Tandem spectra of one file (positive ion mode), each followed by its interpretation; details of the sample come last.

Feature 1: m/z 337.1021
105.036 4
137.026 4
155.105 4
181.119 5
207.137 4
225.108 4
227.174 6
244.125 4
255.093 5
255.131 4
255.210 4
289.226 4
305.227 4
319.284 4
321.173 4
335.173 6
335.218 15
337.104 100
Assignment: Ion formula probably C18H18NaO5+. This ion alone may not settle the call. RT = 4.9 min

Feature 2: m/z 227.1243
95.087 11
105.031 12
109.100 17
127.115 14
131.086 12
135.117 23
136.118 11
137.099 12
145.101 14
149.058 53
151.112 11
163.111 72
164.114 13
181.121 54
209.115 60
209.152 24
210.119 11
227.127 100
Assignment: Ion C12H19O4+, likely [M+H]+ of C12H18O4; structure open. RT = 3.6 min.
Peaks:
227.127 = C12H19O4+ (precursor)
209.115 = C12H17O3+ loss of H2O
181.121 = C11H17O2+ loss of CH2O2
163.111 = C11H15O+ loss of CH2O2 + H2O
151.112 = C10H15O+ loss of C2H4O3
149.058 = C9H9O2+ loss of C3H10O2
145.101 = C11H13+ loss of CH6O4
135.117 = C10H15+ loss of C2H4O4
131.086 = C10H11+ loss of C2H8O4
109.100 = C8H13+
95.087 = C7H11+

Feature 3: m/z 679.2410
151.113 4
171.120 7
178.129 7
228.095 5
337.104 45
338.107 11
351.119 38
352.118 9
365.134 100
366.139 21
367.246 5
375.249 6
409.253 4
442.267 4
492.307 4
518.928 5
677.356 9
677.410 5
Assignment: Ion formula probably C35H35N8O5S+. A better scan would help confirm this. RT = 5.7 min.
Candidates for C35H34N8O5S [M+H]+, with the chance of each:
[C-]#[N+]C(=Cc1cc2c(s1)-c1ccc(N(C)CCOC(=O)NCc3ccc(COc4nc(N)nc5nc[nH]c45)cc3)cc1C2(C)C)C(=O)OC, p=0.18
COC(=O)C(C#N)=Cc1cc2c(s1)-c1ccc(N(C)CCOC(=O)NCc3ccc(COc4nc(N)nc5nc[nH]c45)cc3)cc1C2(C)C, p=0.09
something else, p=0.73
Peaks:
228.095 = C9H14N3O4+
178.129 = C5H16N5O2+
171.120 = C10H19S+
151.113 = C10H15O+

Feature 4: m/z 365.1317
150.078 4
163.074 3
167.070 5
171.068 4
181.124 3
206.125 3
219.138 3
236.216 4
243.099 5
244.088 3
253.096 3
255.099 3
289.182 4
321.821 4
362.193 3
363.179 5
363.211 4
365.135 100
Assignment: Ion formula probably C20H22NaO5+. This ion alone may not settle the call. RT = 4.1 min

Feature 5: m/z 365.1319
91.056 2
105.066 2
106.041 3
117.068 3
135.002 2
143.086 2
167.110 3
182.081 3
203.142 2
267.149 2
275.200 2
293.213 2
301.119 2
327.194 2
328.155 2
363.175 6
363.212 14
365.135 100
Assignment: Ion formula probably C20H22NaO5+. This ion alone may not settle the call. RT = 3.9 min

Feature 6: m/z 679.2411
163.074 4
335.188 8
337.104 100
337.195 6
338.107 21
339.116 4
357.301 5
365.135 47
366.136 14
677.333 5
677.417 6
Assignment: Ion formula probably C35H35N8O5S+. A better scan would help confirm this. RT = 5.9 min.
Candidates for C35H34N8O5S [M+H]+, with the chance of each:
[C-]#[N+]C(=Cc1cc2c(s1)-c1ccc(N(C)CCOC(=O)NCc3ccc(COc4nc(N)nc5nc[nH]c45)cc3)cc1C2(C)C)C(=O)OC, p=0.21
COC(=O)C(C#N)=Cc1cc2c(s1)-c1ccc(N(C)CCOC(=O)NCc3ccc(COc4nc(N)nc5nc[nH]c45)cc3)cc1C2(C)C, p=0.11
something else, p=0.68

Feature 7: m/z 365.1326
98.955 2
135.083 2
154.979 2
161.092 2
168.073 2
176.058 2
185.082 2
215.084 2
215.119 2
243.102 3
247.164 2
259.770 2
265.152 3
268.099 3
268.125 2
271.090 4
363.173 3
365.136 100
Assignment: Ion formula probably C20H22NaO5+. This ion alone may not settle the call. RT = 3.0 min

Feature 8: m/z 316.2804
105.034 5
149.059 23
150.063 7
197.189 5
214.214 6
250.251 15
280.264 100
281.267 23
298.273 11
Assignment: Ion formula probably C18H38NO3+. RT = 4.7 min.
Peaks:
298.273 = C18H36NO2+ loss of H2O
280.264 = C18H34NO+ loss of 2 H2O
250.251 = C17H32N+ loss of CH6O3
214.214 = C13H28NO+
197.189 = C13H25O+

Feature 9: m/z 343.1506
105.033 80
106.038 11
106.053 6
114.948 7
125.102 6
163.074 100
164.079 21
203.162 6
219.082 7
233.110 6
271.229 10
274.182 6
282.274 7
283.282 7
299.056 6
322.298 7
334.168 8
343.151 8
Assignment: Tentatively Di(propylene glycol) dibenzoate, CC(COCC(C)OC(=O)c1ccccc1)OC(=O)c1ccccc1 or a related isomer (C20H22O5, [M+H]+). RT = 5.5 min.
Candidates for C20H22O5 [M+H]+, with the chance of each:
Di(propylene glycol) dibenzoate, CC(COCC(C)OC(=O)c1ccccc1)OC(=O)c1ccccc1, p=0.43
2-(2-benzoyloxypropoxy)propyl benzoate, CC(COC(=O)c1ccccc1)OCC(C)OC(=O)c1ccccc1, p=0.17
3-(3-benzoyloxypropoxy)propyl benzoate, O=C(OCCCOCCCOC(=O)c1ccccc1)c1ccccc1, p=0.05
something else, p=0.35
Peaks:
343.151 = C20H23O5+ (precursor)
163.074 = C10H11O2+
105.033 = C7H5O+

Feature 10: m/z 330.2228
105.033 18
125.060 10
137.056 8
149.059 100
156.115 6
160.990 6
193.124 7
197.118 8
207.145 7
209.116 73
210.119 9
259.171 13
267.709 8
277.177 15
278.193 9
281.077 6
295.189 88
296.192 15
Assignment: Ion formula probably C17H32NO5+. RT = 3.8 min.
Peaks:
295.189 = C17H27O4+ loss of H2O + NH3
278.193 = C13H28NO5+ loss of C4H4
277.177 = C17H25O3+ loss of 2 H2O + NH3
197.118 = C11H17O3+
149.059 = C9H9O2+
125.060 = C7H9O2+
105.033 = C7H5O+

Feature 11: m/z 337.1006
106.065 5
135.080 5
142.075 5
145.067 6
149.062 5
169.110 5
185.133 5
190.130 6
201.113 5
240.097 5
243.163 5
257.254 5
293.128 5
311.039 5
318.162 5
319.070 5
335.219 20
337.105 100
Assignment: Ion formula probably C18H18NaO5+. This ion alone may not settle the call. RT = 4.2 min

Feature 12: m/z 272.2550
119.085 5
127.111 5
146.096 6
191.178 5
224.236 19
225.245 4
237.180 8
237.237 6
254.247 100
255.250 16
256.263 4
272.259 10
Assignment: Ion formula probably C16H34NO2+. A better scan would help confirm this. RT = 4.8 min.
Peaks:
272.259 = C16H34NO2+ (precursor)
254.247 = C16H32NO+ loss of H2O
224.236 = C15H30N+ loss of CH4O2
191.178 = C14H23+ loss of C2H11NO2
127.111 = C8H15O+
119.085 = C9H11+

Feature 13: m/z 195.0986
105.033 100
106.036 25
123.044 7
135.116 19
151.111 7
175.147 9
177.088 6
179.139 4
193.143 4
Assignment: Ion formula probably C9H16NaO3+. The call may need more than this one scan. RT = 3.9 min

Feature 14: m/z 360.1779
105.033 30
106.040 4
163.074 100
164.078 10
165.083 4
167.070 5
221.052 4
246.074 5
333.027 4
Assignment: Likely Di(propylene glycol) dibenzoate, CC(COCC(C)OC(=O)c1ccccc1)OC(=O)c1ccccc1 or a close isomer (C20H22O5, [M+NH4]+). Class: Benzene and substituted derivatives. RT = 1.8 min.
Candidates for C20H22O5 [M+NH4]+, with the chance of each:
Di(propylene glycol) dibenzoate, CC(COCC(C)OC(=O)c1ccccc1)OC(=O)c1ccccc1, p=0.31
2-(2-benzoyloxypropoxy)propyl benzoate, CC(COC(=O)c1ccccc1)OCC(C)OC(=O)c1ccccc1, p=0.14
2-(1-benzoyloxypropan-2-yloxy)propyl benzoate, CC(COC(=O)c1ccccc1)OC(C)COC(=O)c1ccccc1, p=0.06
3-(3-benzoyloxypropoxy)propyl benzoate, O=C(OCCCOCCCOC(=O)c1ccccc1)c1ccccc1, p=0.04
something else, p=0.45
Peaks:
246.074 = C13H12NO4+
167.070 = C9H11O3+
163.074 = C10H11O2+
105.033 = C7H5O+

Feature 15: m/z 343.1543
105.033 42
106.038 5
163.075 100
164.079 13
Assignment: [M+H]+ of C20H22O5; best candidate, uncertain: Di(propylene glycol) dibenzoate, CC(COCC(C)OC(=O)c1ccccc1)OC(=O)c1ccccc1. A better scan would help confirm this. RT = 1.6 min.
Candidates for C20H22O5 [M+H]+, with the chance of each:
Di(propylene glycol) dibenzoate, CC(COCC(C)OC(=O)c1ccccc1)OC(=O)c1ccccc1, p=0.52
2-(2-benzoyloxypropoxy)propyl benzoate, CC(COC(=O)c1ccccc1)OCC(C)OC(=O)c1ccccc1, p=0.16
3-(3-benzoyloxypropoxy)propyl benzoate, O=C(OCCCOCCCOC(=O)c1ccccc1)c1ccccc1, p=0.05
2-(1-benzoyloxypropan-2-yloxy)propyl benzoate, CC(COC(=O)c1ccccc1)OC(C)COC(=O)c1ccccc1, p=0.05
something else, p=0.22
Peaks:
163.075 = C10H11O2+
105.033 = C7H5O+

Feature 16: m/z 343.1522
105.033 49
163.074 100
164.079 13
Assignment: [M+H]+ of C20H22O5; best candidate, uncertain: Di(propylene glycol) dibenzoate, CC(COCC(C)OC(=O)c1ccccc1)OC(=O)c1ccccc1. A better scan would help confirm this. RT = 1.7 min.
Candidates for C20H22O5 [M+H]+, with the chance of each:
Di(propylene glycol) dibenzoate, CC(COCC(C)OC(=O)c1ccccc1)OC(=O)c1ccccc1, p=0.52
2-(2-benzoyloxypropoxy)propyl benzoate, CC(COC(=O)c1ccccc1)OCC(C)OC(=O)c1ccccc1, p=0.16
3-(3-benzoyloxypropoxy)propyl benzoate, O=C(OCCCOCCCOC(=O)c1ccccc1)c1ccccc1, p=0.05
2-(1-benzoyloxypropan-2-yloxy)propyl benzoate, CC(COC(=O)c1ccccc1)OC(C)COC(=O)c1ccccc1, p=0.05
something else, p=0.22
Peaks:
163.074 = C10H11O2+
105.033 = C7H5O+

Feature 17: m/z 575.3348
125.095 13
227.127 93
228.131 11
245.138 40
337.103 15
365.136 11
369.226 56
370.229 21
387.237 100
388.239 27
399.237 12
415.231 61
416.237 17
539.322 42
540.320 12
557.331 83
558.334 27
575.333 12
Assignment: Ion formula probably C29H51O11+. RT = 5.1 min.
Peaks:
575.333 = C29H51O11+ (precursor)
557.331 = C29H49O10+ loss of H2O
539.322 = C29H47O9+ loss of 2 H2O
415.231 = C21H35O8+
399.237 = C21H35O7+
387.237 = C20H35O7+
369.226 = C20H33O6+
245.138 = C12H21O5+
227.127 = C12H19O4+
125.095 = C8H13O+

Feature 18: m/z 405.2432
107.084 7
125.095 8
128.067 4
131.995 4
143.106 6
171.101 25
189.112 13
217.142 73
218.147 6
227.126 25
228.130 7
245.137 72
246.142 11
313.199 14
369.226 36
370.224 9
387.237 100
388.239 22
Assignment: Ion formula probably C20H37O8+. RT = 4.1 min.
Peaks:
387.237 = C20H35O7+ loss of H2O
369.226 = C20H33O6+ loss of 2 H2O
313.199 = C17H29O5+ loss of C3H8O3
245.137 = C12H21O5+
227.126 = C12H19O4+
217.142 = C11H21O4+
189.112 = C9H17O4+
171.101 = C9H15O3+
143.106 = C8H15O2+
125.095 = C8H13O+
107.084 = C8H11+

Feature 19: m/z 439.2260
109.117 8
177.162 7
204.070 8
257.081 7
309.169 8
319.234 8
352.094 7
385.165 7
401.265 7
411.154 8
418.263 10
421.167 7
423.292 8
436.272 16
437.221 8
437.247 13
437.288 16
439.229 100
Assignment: Ion formula probably C21H36NaO8+. This ion alone may not settle the call. RT = 4.6 min

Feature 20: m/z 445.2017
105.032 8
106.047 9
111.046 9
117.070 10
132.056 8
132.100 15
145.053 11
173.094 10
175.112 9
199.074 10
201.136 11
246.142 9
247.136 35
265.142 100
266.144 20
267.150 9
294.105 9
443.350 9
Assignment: Ion C21H33O10+, likely [M+H]+ of C21H32O10; structure open. A better scan would help confirm this. RT = 2.4 min.
Candidates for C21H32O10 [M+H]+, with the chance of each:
dihydrophaseic acid 4-O-glucoside, CC(C=CC1(O)C2(C)COC1(C)CC(OC1OC(CO)C(O)C(O)C1O)C2)=CC(=O)O, p=0.42
something else, p=0.58
Peaks:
265.142 = C15H21O4+
199.074 = C13H11O2+
175.112 = C12H15O+
173.094 = C12H13O+
117.070 = C9H9+
105.032 = C7H5O+

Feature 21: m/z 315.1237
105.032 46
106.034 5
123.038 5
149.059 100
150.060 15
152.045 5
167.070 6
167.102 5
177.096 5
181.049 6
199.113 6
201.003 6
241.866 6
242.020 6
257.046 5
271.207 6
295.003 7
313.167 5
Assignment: [M+H]+ of C18H18O5, probably Diethylene glycol dibenzoate, O=C(OCCOCCOC(=O)c1ccccc1)c1ccccc1. RT = 1.8 min.
Candidates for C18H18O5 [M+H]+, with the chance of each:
Diethylene glycol dibenzoate, O=C(OCCOCCOC(=O)c1ccccc1)c1ccccc1, p=0.85
something else, p=0.15
Peaks:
181.049 = C9H9O4+
167.070 = C9H11O3+ (piece *OCCOC(=O)c1ccccc1)
149.059 = C9H9O2+ (piece *CCOC(=O)c1ccccc1)
105.032 = C7H5O+ benzoyl

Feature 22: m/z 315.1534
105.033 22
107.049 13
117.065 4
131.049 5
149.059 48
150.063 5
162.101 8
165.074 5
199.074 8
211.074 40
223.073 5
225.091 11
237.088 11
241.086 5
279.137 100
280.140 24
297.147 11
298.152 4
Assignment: Reads as calcium adduct ion (CaC13H27N2O4+). RT = 3.4 min

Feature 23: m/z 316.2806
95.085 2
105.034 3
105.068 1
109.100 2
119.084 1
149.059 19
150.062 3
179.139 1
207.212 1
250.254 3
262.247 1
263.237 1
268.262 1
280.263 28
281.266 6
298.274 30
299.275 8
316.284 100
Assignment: Ion formula probably C18H38NO3+. RT = 4.9 min.
Peaks:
316.284 = C18H38NO3+ (precursor)
298.274 = C18H36NO2+ loss of H2O
280.263 = C18H34NO+ loss of 2 H2O
268.262 = C17H34NO+ loss of CH4O2
263.237 = C18H31O+ loss of 2 H2O + NH3
250.254 = C17H32N+ loss of CH6O3
119.084 = C9H11+
109.100 = C8H13+
105.068 = C8H9+
95.085 = C7H11+

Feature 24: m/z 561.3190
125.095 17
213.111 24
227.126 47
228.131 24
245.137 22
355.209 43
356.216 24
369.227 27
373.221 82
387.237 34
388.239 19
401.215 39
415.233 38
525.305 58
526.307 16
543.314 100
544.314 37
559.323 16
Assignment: Ion formula probably C28H49O11+. RT = 4.9 min.
Peaks:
543.314 = C28H47O10+ loss of H2O
525.305 = C28H45O9+ loss of 2 H2O
415.233 = C21H35O8+
401.215 = C20H33O8+
387.237 = C20H35O7+
373.221 = C19H33O7+
369.227 = C20H33O6+
355.209 = C19H31O6+
245.137 = C12H21O5+
227.126 = C12H19O4+
213.111 = C11H17O4+
125.095 = C8H13O+

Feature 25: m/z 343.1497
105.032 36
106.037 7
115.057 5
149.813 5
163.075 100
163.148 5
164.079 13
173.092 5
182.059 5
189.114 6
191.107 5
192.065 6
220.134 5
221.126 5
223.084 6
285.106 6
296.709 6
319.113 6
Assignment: Tentatively Di(propylene glycol) dibenzoate, CC(COCC(C)OC(=O)c1ccccc1)OC(=O)c1ccccc1 or a related isomer (C20H22O5, [M+H]+). A better scan would help confirm this. RT = 5.0 min.
Candidates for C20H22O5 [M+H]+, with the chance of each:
Di(propylene glycol) dibenzoate, CC(COCC(C)OC(=O)c1ccccc1)OC(=O)c1ccccc1, p=0.35
2-(2-benzoyloxypropoxy)propyl benzoate, CC(COC(=O)c1ccccc1)OCC(C)OC(=O)c1ccccc1, p=0.10
3-(3-benzoyloxypropoxy)propyl benzoate, O=C(OCCCOCCCOC(=O)c1ccccc1)c1ccccc1, p=0.06
something else, p=0.49
Peaks:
191.107 = C12H15O2+
163.148 = C12H19+
163.075 = C10H11O2+
105.032 = C7H5O+

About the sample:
Organism: Homo sapiens
Mass spectrometer: maXis
Sample metadata: material: skin swab
Study: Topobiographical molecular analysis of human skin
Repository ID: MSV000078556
